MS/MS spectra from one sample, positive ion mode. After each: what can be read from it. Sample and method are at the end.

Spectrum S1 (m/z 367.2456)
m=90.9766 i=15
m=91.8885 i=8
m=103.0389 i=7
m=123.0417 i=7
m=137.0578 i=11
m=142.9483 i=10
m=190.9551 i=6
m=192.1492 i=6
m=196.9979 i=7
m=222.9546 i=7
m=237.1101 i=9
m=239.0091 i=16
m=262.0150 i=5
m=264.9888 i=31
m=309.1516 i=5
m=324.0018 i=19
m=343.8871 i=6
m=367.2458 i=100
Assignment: Ion formula probably C19H36NaO5+. This ion alone may not settle the call. RT = 314 s

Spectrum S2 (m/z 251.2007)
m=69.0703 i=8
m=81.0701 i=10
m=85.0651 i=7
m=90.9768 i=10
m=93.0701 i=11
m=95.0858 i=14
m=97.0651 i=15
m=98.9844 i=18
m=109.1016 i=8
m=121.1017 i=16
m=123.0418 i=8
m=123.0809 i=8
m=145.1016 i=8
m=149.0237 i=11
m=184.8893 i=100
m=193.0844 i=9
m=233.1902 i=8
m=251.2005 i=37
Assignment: Composition C16H27O2+; not identified further. Much of the strong signal is not assigned to this ion. RT = 306 s

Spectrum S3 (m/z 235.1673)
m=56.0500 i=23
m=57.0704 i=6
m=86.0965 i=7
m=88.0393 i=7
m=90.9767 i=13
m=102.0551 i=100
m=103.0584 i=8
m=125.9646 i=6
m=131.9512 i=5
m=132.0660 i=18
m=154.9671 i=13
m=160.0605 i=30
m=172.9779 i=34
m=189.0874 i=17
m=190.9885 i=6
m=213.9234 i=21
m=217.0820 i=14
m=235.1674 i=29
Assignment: Composition C13H24NaO2+; not identified further. This ion alone may not settle the call. Much of the strong signal is not assigned to this ion. RT = 281 s

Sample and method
Species: Homo sapiens
Mass spectrometer: Q Exactive
Study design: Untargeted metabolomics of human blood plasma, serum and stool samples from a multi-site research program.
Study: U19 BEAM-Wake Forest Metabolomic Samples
Keywords: Serum, Plasma, Fecal
